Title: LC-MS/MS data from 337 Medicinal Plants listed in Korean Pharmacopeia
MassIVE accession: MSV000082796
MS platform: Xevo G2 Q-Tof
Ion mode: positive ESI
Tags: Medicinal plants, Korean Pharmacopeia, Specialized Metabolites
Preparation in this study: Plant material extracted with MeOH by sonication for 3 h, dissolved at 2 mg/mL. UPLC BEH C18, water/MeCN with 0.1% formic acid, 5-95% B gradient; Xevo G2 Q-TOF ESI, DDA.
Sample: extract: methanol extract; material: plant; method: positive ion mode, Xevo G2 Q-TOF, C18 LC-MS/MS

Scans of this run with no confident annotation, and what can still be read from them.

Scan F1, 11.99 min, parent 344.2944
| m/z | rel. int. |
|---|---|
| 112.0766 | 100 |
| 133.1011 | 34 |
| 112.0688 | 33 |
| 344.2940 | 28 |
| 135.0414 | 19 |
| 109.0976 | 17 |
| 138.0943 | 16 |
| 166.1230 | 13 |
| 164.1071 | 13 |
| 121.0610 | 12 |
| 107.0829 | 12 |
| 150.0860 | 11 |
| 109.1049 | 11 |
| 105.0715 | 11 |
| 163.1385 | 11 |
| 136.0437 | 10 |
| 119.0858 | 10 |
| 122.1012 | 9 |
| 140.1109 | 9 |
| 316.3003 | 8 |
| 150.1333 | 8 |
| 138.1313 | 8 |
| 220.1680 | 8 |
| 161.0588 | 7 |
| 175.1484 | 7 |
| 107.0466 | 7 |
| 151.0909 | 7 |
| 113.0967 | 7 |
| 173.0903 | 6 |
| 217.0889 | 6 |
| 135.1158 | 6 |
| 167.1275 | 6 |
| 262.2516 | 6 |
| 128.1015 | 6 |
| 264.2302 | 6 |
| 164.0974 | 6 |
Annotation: Best ion formula, uncertain: C23H38NO+.

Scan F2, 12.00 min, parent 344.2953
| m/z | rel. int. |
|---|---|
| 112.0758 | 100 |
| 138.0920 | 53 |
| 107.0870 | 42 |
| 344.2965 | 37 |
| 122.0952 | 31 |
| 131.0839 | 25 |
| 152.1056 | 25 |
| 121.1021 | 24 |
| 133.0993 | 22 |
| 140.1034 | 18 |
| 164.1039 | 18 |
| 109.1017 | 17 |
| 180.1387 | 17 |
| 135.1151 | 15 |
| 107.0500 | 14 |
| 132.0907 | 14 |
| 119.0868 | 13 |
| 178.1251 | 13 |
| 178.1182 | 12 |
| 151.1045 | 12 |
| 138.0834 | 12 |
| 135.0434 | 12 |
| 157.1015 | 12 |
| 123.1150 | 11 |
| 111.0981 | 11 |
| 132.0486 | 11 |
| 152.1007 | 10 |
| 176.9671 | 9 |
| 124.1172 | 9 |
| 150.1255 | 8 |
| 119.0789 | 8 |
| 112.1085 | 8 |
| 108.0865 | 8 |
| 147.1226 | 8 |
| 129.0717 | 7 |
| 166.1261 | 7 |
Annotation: The ion is C23H38NO+. This scan alone may not settle the call.

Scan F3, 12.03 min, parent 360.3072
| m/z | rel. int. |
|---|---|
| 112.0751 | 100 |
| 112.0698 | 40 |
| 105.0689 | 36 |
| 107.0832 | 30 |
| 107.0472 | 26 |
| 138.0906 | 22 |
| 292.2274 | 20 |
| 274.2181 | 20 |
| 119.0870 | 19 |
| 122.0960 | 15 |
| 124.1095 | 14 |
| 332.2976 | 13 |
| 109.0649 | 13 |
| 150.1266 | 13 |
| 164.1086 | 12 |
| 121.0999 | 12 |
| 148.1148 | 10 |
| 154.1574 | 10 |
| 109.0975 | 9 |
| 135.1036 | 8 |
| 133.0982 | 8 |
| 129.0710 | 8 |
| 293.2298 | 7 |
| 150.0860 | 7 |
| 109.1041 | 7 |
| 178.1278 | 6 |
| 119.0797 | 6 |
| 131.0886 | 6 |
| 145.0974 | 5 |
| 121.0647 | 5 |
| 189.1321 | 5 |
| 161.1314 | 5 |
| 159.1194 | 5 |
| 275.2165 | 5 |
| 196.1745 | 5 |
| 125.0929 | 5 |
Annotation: By mass alone: 154.1574 C10H20N+, 150.1266 C10H16N+, 122.0960 C8H12N+. Formula: undetermined. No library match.

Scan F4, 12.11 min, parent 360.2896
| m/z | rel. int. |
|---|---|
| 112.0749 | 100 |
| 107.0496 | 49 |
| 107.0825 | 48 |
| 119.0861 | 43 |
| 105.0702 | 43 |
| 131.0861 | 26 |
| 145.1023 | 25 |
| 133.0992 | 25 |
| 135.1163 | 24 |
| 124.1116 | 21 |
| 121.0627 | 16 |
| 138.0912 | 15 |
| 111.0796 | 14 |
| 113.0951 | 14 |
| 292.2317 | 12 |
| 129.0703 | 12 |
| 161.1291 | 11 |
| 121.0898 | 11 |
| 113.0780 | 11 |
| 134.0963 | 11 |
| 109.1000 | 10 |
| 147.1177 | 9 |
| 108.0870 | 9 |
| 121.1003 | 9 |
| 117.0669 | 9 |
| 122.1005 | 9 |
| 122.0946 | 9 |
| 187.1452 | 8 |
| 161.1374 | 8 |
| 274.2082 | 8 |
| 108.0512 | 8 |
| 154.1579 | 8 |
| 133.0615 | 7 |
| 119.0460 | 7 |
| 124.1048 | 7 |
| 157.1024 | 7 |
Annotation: The ion is C23H38NO2+. This scan alone may not settle the call.

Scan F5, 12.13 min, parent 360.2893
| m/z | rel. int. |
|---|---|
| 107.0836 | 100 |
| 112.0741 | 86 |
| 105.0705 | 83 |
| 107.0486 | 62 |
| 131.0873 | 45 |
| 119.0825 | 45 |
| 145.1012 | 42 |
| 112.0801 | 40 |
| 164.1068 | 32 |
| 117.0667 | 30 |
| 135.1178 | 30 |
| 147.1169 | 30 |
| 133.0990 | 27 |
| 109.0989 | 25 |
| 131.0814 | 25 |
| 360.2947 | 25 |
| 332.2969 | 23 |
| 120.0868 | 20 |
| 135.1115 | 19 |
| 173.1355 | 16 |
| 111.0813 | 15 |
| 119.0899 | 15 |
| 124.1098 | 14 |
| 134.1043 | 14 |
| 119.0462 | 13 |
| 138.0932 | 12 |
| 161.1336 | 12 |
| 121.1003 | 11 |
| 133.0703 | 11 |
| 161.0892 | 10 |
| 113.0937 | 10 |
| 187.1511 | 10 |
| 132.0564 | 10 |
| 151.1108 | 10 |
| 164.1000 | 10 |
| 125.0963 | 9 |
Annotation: Best ion formula, uncertain: C23H38NO2+.

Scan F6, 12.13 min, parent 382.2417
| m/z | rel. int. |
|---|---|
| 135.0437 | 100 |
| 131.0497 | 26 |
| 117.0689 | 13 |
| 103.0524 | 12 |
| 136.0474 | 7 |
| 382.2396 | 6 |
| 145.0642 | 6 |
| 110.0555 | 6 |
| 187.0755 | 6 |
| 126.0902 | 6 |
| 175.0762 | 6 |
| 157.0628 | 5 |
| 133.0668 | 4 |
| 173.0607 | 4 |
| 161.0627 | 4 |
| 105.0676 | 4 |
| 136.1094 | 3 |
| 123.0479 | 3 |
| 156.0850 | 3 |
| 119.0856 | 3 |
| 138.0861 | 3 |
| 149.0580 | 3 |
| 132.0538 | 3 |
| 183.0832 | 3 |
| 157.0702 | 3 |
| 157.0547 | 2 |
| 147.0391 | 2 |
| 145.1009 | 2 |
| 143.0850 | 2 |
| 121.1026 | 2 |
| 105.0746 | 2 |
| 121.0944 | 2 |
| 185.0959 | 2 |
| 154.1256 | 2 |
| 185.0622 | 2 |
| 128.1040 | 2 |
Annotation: Formula candidates: C21H36NO3S+ 0.18. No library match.

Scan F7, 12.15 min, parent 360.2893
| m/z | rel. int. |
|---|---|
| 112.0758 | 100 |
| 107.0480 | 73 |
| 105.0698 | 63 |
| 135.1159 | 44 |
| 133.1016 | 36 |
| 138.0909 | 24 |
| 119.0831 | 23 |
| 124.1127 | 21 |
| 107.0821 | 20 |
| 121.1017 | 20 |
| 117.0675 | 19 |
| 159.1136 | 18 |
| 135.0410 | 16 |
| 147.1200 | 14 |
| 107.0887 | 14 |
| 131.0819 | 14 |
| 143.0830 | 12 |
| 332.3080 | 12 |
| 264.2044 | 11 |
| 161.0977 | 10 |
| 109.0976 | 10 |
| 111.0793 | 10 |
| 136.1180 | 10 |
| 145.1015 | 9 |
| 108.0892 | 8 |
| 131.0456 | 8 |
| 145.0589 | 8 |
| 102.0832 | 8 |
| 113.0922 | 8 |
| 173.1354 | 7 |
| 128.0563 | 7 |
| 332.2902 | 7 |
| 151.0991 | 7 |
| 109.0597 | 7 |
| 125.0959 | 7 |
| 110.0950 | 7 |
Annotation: Best ion formula, uncertain: C23H38NO2+.

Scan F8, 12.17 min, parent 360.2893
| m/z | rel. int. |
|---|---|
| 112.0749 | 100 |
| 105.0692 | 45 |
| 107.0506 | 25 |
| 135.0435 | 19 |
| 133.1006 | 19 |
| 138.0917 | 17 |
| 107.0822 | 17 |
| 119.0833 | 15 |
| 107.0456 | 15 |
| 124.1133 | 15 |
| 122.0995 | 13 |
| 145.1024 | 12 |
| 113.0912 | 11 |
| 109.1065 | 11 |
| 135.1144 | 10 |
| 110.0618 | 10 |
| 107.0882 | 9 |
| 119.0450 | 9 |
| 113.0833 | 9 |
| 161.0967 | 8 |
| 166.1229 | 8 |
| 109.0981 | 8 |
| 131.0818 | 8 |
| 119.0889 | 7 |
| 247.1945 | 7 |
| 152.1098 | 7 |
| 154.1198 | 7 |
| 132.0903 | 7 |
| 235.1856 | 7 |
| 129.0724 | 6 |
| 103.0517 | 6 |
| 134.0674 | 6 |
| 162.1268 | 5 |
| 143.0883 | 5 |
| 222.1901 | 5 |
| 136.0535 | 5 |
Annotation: Best ion formula, uncertain: C23H38NO2+.

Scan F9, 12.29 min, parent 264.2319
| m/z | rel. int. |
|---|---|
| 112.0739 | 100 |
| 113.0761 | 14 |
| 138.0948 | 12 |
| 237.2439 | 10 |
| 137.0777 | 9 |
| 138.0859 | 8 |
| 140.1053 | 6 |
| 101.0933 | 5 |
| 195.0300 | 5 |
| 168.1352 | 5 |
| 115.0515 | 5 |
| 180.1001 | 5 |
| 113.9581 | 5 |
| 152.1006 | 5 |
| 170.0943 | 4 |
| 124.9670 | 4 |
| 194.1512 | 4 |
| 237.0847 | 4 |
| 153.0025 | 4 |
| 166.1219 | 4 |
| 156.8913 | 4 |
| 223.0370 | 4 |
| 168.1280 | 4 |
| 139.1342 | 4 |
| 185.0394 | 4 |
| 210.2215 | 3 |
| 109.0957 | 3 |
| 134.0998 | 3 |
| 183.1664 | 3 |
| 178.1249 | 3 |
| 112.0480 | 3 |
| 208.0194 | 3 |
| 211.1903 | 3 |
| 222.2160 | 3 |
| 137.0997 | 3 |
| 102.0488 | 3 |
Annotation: C17H30NO+; most likely C17H29NO as [M+H]+. No structure assigned.

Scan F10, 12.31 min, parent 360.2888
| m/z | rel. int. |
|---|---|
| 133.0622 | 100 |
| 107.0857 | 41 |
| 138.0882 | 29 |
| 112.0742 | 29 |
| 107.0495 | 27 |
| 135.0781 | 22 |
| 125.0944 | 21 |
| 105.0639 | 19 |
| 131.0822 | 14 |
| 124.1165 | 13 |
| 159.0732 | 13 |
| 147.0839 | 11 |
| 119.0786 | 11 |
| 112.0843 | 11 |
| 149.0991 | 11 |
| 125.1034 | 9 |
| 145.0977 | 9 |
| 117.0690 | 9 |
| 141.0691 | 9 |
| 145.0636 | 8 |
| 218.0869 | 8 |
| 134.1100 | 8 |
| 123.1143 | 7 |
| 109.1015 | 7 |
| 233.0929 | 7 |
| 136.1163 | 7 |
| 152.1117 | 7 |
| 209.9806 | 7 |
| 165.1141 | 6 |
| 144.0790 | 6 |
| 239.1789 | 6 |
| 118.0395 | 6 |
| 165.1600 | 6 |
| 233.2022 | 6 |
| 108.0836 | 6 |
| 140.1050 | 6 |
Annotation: By mass alone: 107.0857 C8H11+, 107.0495 C7H7O+, 105.0639 C3H9N2O2+. Formula: undetermined. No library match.

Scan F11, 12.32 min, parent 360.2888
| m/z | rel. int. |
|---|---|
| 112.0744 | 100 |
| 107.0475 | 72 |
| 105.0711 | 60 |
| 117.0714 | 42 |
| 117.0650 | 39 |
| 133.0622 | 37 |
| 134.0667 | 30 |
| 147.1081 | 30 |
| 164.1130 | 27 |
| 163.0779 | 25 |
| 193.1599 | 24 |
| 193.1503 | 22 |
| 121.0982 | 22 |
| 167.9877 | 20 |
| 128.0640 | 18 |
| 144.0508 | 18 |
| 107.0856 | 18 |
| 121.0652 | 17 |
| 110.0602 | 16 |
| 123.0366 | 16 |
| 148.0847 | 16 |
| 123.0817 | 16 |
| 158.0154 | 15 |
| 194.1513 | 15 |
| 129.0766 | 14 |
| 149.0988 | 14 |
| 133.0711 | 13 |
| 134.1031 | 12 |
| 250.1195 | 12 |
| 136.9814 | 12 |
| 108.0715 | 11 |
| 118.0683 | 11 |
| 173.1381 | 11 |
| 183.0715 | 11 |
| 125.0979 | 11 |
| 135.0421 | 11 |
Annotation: Best ion formula, uncertain: C23H38NO2+. Much of the strong signal is not assigned to this ion.

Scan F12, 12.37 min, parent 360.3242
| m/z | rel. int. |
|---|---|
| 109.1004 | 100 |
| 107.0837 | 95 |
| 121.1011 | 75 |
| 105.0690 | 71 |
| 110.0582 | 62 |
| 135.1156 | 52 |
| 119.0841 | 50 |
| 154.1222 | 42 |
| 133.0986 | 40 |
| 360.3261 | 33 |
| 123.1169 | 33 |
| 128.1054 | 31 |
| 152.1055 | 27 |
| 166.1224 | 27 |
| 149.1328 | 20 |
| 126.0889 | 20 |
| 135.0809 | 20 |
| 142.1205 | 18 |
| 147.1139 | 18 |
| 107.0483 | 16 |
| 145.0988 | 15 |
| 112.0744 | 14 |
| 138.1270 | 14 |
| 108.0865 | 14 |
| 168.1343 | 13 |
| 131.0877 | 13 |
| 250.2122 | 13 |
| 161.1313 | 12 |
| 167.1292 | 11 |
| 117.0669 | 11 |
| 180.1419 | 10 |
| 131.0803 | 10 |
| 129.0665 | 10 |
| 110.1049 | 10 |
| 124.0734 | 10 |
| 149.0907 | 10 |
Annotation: Tentatively the lipid FA 20:4 amide of isobutylamine (C24H41NO, [M+H]+).

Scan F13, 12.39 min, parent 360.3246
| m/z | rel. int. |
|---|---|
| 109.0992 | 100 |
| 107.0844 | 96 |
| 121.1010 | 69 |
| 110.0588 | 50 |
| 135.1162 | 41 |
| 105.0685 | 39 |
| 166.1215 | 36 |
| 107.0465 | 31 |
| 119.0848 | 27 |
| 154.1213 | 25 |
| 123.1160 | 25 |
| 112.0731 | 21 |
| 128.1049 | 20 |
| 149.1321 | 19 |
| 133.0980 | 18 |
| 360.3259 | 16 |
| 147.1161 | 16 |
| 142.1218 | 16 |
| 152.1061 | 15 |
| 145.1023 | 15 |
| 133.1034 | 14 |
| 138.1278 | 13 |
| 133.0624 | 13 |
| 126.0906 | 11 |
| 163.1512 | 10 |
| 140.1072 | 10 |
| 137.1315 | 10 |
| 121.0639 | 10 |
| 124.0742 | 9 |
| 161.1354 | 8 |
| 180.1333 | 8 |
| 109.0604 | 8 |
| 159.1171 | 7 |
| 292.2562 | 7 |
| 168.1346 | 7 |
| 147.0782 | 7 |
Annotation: Tentatively the lipid FA 20:4 amide of isobutylamine (C24H41NO, [M+H]+).

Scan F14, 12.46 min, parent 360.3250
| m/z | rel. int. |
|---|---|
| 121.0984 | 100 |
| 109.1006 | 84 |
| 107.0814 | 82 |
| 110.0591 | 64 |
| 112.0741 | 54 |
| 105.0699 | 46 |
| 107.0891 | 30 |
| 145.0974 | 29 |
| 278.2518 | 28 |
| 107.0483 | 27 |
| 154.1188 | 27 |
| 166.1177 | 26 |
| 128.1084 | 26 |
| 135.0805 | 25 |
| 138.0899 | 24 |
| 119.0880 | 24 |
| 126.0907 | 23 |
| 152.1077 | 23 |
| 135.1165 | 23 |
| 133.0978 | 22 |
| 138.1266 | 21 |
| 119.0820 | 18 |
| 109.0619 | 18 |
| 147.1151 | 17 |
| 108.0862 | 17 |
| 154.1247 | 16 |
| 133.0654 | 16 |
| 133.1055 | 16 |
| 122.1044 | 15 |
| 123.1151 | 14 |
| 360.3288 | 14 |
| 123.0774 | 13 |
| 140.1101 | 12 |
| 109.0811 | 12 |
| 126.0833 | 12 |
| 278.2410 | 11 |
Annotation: By mass alone: 135.0805 C9H11O+, 109.1006 C8H13+, 105.0699 C8H9+. Formula: undetermined. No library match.

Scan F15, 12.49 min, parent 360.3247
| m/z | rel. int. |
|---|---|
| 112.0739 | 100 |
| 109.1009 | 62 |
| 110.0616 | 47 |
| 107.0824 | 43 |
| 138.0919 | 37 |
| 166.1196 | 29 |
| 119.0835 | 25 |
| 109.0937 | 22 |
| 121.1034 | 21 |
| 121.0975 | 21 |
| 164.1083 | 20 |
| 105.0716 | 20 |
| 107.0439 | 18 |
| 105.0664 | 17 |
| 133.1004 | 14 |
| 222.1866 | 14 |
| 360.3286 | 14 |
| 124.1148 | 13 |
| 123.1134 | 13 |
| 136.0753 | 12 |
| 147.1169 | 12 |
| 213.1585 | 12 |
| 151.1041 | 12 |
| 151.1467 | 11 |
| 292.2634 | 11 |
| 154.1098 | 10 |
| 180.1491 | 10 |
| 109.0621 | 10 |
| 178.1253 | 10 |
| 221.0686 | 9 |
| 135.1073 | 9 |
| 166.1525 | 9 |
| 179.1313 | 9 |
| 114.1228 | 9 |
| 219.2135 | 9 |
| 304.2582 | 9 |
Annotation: Mass differences fit C5H8 to 292.2634. The ion is C24H42NO+. This scan alone may not settle the call.

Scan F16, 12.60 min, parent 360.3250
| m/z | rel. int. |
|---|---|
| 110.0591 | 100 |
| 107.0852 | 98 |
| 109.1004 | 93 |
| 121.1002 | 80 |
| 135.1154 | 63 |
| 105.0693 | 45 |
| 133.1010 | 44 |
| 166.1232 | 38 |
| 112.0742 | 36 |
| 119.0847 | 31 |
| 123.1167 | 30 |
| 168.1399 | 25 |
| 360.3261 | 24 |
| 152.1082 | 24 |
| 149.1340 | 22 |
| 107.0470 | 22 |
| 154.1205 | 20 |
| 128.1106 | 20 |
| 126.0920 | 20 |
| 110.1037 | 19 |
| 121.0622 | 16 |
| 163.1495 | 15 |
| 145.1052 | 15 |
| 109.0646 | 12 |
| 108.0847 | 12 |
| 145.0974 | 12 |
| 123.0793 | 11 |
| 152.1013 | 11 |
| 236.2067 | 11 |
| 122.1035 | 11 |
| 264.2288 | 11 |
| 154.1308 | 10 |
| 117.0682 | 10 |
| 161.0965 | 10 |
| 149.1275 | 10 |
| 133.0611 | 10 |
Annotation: Tentatively the lipid FA 20:4 amide of isobutylamine (C24H41NO, [M+H]+).
